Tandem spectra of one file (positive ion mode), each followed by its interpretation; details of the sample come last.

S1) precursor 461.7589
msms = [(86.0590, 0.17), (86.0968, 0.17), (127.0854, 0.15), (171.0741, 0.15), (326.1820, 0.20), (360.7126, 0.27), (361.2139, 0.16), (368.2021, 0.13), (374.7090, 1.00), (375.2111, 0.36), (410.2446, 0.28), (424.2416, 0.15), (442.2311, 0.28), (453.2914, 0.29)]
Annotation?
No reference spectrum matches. No formula scored well. By mass alone: 86.0968 C5H12N+, 86.0590 C4H8NO+. RT = 2.3 min

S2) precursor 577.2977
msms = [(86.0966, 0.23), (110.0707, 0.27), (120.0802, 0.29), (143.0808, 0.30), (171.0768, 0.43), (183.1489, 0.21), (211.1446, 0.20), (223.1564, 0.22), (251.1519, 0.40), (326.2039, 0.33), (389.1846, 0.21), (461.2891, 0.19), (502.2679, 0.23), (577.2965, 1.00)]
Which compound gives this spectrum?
Likely formula C27H40N6O8 ([M+H]+, ion C27H41N6O8+). This scan alone may not settle the call. RT = 2.5 min.
Peaks: 86.0966 = C5H12N+ | 110.0707 = C5H8N3+ | 143.0808 = C6H11N2O2+ | 171.0768 = C7H11N2O3+ | 183.1489 = C10H19N2O+ | 211.1446 = C11H19N2O2+ | 326.2039 = C11H28N5O6+ | 389.1846 = C24H25N2O3+ (C3H16N4O5 lost) | 461.2891 = C23H37N6O4+ (C4H4O4 lost) | 502.2679 = C25H36N5O6+ (C2H5NO2 lost) | 577.2965 = C27H41N6O8+ (precursor)

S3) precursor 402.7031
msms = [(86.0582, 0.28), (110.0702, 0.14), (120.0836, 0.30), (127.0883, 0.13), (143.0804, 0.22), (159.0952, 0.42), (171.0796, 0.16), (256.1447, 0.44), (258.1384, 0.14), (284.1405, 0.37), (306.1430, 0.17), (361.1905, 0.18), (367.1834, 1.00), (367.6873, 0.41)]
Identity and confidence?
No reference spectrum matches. No formula scored well. RT = 1.9 min

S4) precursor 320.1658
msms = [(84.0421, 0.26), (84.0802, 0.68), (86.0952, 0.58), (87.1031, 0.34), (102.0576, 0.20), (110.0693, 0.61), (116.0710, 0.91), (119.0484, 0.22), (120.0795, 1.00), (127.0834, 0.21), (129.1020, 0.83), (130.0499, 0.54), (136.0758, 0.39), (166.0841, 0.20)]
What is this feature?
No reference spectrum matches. No formula scored well. By mass alone: 130.0499 C5H8NO3+, 116.0710 C5H10NO2+, 86.0952 C5H12N+, 84.0802 C5H10N+. RT = 2.3 min

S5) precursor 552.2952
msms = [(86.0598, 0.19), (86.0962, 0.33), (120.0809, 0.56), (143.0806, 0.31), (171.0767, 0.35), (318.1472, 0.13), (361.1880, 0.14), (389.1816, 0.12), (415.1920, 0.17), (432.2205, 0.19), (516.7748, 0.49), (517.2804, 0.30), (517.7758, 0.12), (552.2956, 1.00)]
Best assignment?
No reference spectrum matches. No formula scored well. By mass alone: 86.0962 C5H12N+, 86.0598 C4H8NO+. RT = 2.5 min

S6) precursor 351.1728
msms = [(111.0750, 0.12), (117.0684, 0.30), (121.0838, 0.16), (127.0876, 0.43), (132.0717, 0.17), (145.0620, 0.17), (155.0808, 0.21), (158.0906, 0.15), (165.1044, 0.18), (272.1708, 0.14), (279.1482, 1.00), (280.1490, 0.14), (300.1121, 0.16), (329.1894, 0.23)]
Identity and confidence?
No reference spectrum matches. No formula scored well. By mass alone: 127.0876 C6H11N2O+. RT = 0.7 min

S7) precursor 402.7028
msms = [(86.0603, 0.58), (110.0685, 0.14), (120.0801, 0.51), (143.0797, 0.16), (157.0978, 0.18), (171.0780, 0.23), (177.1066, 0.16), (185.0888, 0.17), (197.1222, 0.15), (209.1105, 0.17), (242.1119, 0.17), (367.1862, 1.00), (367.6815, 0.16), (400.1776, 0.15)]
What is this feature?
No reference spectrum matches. No formula scored well. By mass alone: 86.0603 C4H8NO+. RT = 1.4 min

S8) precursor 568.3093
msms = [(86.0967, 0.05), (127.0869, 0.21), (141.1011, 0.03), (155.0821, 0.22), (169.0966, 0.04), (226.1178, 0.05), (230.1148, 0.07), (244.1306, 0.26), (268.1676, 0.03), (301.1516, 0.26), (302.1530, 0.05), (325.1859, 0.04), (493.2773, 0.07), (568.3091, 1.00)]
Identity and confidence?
Likely formula C25H41N7O8 ([M+H]+, ion C25H42N7O8+). Class: Polypeptides. RT = 2.2 min.
Peaks: 86.0967 = C5H12N+ | 127.0869 = C6H11N2O+ | 141.1011 = C7H13N2O+ | 155.0821 = C7H11N2O2+ | 169.0966 = C8H13N2O2+ | 226.1178 = C10H16N3O3+ | 493.2773 = C23H37N6O6+ (C2H5NO2 lost) | 568.3091 = C25H42N7O8+ (precursor)

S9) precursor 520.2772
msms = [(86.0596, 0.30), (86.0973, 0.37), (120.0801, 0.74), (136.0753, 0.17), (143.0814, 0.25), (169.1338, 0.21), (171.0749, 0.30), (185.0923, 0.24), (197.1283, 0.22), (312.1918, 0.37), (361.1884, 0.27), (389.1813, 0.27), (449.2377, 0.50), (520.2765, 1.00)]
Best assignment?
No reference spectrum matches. No formula scored well. By mass alone: 86.0973 C5H12N+, 86.0596 C4H8NO+. RT = 2.6 min

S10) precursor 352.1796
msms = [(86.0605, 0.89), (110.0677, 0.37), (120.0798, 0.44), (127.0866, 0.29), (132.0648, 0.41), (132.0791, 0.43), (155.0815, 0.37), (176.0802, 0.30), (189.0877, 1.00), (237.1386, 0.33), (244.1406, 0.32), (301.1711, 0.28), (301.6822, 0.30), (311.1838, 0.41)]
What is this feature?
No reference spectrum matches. No formula scored well. By mass alone: 132.0648 C5H10NO3+, 86.0605 C4H8NO+. RT = 1.2 min

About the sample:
Study organism: Homo sapiens
Mass spectrometer: maXis
Medium: reinforced clostridial medium
Setting: anaerobic
Material: culture supernatant
Extract: SPE, 100% methanol elution
Method: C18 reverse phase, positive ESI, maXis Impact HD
Strain: Prevotella nigrescens F0103
Data set: HMP cultures full set
